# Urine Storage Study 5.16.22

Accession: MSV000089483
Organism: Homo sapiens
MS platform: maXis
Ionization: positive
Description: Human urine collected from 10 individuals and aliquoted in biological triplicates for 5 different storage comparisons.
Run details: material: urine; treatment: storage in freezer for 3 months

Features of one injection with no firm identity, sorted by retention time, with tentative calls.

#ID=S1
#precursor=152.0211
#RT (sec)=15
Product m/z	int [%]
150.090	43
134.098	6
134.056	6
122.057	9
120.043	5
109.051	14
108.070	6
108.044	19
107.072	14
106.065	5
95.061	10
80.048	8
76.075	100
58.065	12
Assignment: Unassigned.

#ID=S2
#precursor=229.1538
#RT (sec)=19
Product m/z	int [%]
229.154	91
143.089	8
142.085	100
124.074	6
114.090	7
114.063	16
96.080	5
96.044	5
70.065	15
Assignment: Main product ions: 142.085 C7H12NO2+, 124.074 C7H10NO+, 114.090 C6H12NO+, 96.080 C6H10N+, 96.044 C5H6NO+, 70.065 C4H8N+. [M]+ of C11H21N2O3; best candidate, uncertain: Tmap, CC(C(=O)N1CCCC1C(=O)[O-])[N+](C)(C)C. Estimated probability 0.66.
Candidates, with the chance of each: Tmap, CC(C(=O)N1CCCC1C(=O)[O-])[N+](C)(C)C as [M]+ (66%) | C[N+](C)(C)CCC(=O)N1CCCC1C(=O)O as [M]+ (in silico) (3%) | none of these (31%)

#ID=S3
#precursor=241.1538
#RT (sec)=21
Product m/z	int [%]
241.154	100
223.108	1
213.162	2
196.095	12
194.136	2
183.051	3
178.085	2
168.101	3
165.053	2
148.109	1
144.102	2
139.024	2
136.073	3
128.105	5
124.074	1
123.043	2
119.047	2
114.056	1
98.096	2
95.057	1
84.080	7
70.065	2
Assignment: Tentative composition C12H21N2O3+. A better scan would help confirm this. Estimated probability 0.76.

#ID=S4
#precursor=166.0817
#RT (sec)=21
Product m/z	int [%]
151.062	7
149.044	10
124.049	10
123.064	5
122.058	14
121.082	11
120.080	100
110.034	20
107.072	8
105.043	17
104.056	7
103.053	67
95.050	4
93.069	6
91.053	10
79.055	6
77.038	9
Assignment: Likely siloxane background ion. A better scan would help confirm this. Estimated probability 0.86.

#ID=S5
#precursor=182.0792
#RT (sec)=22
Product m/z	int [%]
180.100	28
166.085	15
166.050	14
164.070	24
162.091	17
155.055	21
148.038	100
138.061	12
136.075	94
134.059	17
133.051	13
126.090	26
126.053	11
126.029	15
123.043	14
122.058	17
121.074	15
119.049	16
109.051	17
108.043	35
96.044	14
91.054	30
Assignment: Peaks explained: 148.038 C8H6NO2+, 136.075 C8H10NO+. C9H12NO3+; most likely C9H11NO3 as [M+H]+. No structure assigned. Estimated probability 0.72.
Candidates for C9H11NO3 [M+H]+, with the chance of each: Tyrosine, NC(Cc1ccc(O)cc1)C(=O)O (35%) | none of these (65%)

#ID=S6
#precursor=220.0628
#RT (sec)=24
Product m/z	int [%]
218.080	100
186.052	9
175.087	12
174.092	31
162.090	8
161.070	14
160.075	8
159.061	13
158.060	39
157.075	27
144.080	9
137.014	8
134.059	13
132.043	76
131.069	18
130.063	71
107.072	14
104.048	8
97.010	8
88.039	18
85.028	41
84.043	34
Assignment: Probably not a sample metabolite as such: calcium adduct ion, CaC8H12N4O+. Estimated probability 0.56.

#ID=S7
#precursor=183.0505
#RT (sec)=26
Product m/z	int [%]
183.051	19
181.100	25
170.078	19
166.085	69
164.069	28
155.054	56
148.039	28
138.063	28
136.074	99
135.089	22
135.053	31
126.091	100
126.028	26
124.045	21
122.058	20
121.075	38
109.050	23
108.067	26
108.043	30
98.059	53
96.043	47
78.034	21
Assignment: Assigned ions: 155.054 C5H7N4O2+, 126.028 C4H4N3O2+, 109.050 C4H5N4+, 96.043 C5H6NO+, 78.034 C5H4N+. C6H7N4O3+; most likely C6H6N4O3 as [M+H]+. No structure assigned. Much of the strong signal is not assigned to this ion.

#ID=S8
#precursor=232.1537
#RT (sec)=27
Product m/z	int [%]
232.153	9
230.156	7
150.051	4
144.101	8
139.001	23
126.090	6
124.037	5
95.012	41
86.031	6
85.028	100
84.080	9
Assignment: Composition C11H22NO4+; not identified further. A better scan would help confirm this. Estimated probability 0.98.
